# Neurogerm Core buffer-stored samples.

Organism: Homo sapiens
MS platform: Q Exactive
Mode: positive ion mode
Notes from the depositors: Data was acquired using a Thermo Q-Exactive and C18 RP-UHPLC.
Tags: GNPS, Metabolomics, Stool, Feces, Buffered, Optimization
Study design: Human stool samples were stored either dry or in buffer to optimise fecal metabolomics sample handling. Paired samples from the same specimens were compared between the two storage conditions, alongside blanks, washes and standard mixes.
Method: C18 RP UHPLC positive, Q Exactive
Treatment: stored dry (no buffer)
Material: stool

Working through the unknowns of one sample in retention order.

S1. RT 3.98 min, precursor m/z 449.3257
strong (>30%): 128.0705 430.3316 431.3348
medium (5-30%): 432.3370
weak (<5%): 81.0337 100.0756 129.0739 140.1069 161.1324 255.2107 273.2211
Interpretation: Tentative composition C27H45O5+. Another ion of the same compound would help confirm this. Some main peaks are unassigned, so the spectrum may be mixed.

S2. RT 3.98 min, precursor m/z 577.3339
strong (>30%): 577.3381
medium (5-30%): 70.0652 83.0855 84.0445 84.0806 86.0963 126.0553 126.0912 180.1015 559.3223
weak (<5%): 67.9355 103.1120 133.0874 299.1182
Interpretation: Mass differences fit H2O to 559.3223. By mass alone: 126.0553 C6H8NO2+, 103.1120 C6H15O+, 86.0963 C5H12N+, 84.0806 C5H10N+, 84.0445 C4H6NO+, 83.0855 C6H11+, 70.0652 C4H8N+. Commonly read as 86.0963 (leucine or isoleucine immonium), 84.0806 (lysine or pipecolate immonium), 84.0445 (glutamate or glutamine fragment), though other structures fit. Formula: undetermined. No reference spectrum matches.

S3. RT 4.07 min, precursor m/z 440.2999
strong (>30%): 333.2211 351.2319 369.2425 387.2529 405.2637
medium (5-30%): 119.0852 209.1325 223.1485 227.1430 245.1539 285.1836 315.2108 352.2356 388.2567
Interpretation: Likely formula C24H38O6 ([M+NH4]+, ion C24H42NO6+). Class: Steroids and steroid derivatives.
Annotated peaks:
  405.2637 = C24H37O5+ (loss of H2O + NH3)
  387.2529 = C24H35O4+ (loss of 2 H2O + NH3)
  369.2425 = C24H33O3+ (loss of H9NO3)
  351.2319 = C24H31O2+ (loss of H11NO4)
  227.1430 = C16H19O+
  223.1485 = C17H19+
  209.1325 = C16H17+
  119.0852 = C9H11+
Candidates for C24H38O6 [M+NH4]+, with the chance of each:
  CC(CCC(=O)O)C1CCC2C3C(=O)C(O)C4CC(O)CCC4(C)C3CC(O)C12C (0.15)
  CC(CCC(=O)O)C1CCC2C3C(O)CC4CC(O)CCC4(C)C3C(=O)C(O)C12C (0.11)
  CC(CCC(=O)O)C1CCC2C3C(O)CC4CC(=O)C(O)CC4(C)C3CC(O)C12C (0.05)
  something else (0.69)

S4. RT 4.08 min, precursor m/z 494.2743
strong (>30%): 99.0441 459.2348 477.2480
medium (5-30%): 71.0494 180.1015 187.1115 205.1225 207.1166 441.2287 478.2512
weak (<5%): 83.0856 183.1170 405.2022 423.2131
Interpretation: Likely formula C26H36O8 ([M+NH4]+, ion C26H40NO8+).
Annotated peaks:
  477.2480 = C26H37O8+ (loss of NH3)
  441.2287 = C26H33O6+ (loss of 2 H2O + NH3)
  207.1166 = C16H15+
  205.1225 = C13H17O2+
  187.1115 = C13H15O+
  183.1170 = C14H15+
  180.1015 = C10H14NO2+
  99.0441 = C5H7O2+
  83.0856 = C6H11+
  71.0494 = C4H7O+

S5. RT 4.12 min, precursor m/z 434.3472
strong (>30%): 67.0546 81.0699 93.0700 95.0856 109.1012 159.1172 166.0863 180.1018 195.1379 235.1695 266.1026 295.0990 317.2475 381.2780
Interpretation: By mass alone: 159.1172 C12H15+, 109.1012 C8H13+, 95.0856 C7H11+, 93.0700 C7H9+, 81.0699 C6H9+, 67.0546 C5H7+. Candidate ion formulas, none certain: C23H48NO6+ (score 0.41, explains 77%). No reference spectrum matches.

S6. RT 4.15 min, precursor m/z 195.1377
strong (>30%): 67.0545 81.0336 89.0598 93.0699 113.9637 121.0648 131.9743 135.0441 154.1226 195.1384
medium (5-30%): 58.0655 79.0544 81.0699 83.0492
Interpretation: Likely formula C12H18O2 ([M+H]+, ion C12H19O2+).
Annotated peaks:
  195.1384 = precursor
  121.0648 = C8H9O+ (loss of C4H10O)
  93.0699 = C7H9+
  83.0492 = C5H7O+
  81.0699 = C6H9+
  81.0336 = C5H5O+
  79.0544 = C6H7+
  67.0545 = C5H7+

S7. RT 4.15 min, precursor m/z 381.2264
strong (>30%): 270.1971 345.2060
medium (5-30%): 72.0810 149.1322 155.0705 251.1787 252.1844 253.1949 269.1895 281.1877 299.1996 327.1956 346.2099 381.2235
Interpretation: Likely formula C21H32O6 ([M+H]+, ion C21H33O6+).
Annotated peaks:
  381.2235 = precursor
  345.2060 = C21H29O4+ (loss of 2 H2O)
  327.1956 = C21H27O3+ (loss of 3 H2O)
  299.1996 = C20H27O2+ (loss of CH6O4)
  270.1971 = C19H26O+•
  269.1895 = C19H25O+
  253.1949 = C19H25+
  251.1787 = C19H23+
  155.0705 = C8H11O3+
  149.1322 = C11H17+
Candidates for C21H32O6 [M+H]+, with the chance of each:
  CC12CCC(O)CC1CCC1C2C(=O)CC2(C)C1CCC2(O)C(O)C(=O)O (0.44)
  CC12CCC(O)CC1CCC1C2C(O)CC2(C=O)C1CCC2(O)C(=O)CO (0.03)
  something else (0.53)

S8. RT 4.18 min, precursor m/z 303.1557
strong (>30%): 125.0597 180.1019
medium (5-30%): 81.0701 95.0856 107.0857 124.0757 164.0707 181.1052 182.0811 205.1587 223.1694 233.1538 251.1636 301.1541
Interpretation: By mass alone: 125.0597 C7H9O2+, 124.0757 C7H10NO+, 107.0857 C8H11+, 95.0856 C7H11+, 81.0701 C6H9+. Formula: undetermined. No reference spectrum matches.
